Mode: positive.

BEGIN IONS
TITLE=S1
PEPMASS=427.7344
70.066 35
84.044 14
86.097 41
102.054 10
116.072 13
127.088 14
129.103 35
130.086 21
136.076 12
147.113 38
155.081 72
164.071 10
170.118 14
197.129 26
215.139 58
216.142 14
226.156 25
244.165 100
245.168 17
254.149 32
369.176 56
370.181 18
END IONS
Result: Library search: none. No confident formula. Small ions: 136.076 C8H10NO+, 130.086 C6H12NO2+, 86.097 C5H12N+, 84.044 C4H6NO+. RT 180 s.

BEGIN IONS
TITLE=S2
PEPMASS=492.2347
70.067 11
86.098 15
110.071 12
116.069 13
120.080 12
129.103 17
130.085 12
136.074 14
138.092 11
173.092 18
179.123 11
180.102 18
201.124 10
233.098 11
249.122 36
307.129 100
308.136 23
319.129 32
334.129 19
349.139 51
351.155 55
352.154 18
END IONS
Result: Tentative composition C19H39N3NaO8S+. Another ion of the same compound would help confirm this. RT 181 s.

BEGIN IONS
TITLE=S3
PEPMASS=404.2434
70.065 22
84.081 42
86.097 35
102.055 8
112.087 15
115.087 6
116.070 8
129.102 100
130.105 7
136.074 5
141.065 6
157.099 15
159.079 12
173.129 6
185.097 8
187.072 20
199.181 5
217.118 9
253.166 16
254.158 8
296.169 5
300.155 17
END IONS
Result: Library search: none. No confident formula. Small ions: 173.129 C8H17N2O2+, 129.102 C6H13N2O+, 116.070 C5H10NO2+, 115.087 C5H11N2O+, 112.087 C5H10N3+, 102.055 C4H8NO2+, 86.097 C5H12N+, 84.081 C5H10N+, 70.065 C4H8N+. RT 184 s.

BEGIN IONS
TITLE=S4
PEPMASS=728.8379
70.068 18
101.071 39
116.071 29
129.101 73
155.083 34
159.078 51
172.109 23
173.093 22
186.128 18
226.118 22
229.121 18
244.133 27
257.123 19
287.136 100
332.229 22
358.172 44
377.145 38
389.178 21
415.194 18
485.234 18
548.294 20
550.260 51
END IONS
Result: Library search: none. No confident formula. Small ions: 116.071 C5H10NO2+, 101.071 C4H9N2O+. RT 185 s.

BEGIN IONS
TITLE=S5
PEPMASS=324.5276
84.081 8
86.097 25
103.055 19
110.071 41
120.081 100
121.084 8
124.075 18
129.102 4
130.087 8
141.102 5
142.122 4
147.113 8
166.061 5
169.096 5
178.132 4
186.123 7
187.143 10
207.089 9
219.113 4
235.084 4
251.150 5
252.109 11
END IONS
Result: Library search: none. No confident formula. Small ions: 124.075 C7H10NO+, 120.081 C8H10N+, 110.071 C5H8N3+, 103.055 C8H7+, 86.097 C5H12N+, 84.081 C5H10N+. RT 190 s.

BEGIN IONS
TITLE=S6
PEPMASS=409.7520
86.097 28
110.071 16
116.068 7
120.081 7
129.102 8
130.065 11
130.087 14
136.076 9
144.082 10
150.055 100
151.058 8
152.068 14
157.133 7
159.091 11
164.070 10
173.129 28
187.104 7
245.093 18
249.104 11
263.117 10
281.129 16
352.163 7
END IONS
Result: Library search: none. No confident formula. Small ions: 173.129 C8H17N2O2+, 136.076 C8H10NO+, 130.087 C6H12NO2+, 130.065 C9H8N+, 129.102 C6H13N2O+, 120.081 C8H10N+, 110.071 C5H8N3+. RT 193 s.

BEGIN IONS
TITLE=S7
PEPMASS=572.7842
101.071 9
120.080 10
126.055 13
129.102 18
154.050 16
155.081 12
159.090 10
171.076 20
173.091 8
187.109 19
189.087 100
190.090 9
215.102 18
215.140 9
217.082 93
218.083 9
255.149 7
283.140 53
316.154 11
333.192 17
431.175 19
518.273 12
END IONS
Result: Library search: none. No confident formula. Small ions: 171.076 C7H11N2O3+, 154.050 C7H8NO3+, 126.055 C6H8NO2+, 101.071 C4H9N2O+. RT 194 s.

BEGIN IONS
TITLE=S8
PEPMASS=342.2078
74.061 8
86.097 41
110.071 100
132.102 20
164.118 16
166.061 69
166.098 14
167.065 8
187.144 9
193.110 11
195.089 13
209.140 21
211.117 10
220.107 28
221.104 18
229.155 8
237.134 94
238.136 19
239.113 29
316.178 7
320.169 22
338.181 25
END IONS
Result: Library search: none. No confident formula. Small ions: 166.098 C8H12N3O+, 132.102 C6H14NO2+, 110.071 C5H8N3+, 86.097 C5H12N+. RT 198 s.

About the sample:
Sample origin: Acinonyx jubatus
Acquired on: maXis
Sample: material: feces; health: healthy; method: C18 positive ESI maXis; treatment: diet change to new meat diet
Dataset: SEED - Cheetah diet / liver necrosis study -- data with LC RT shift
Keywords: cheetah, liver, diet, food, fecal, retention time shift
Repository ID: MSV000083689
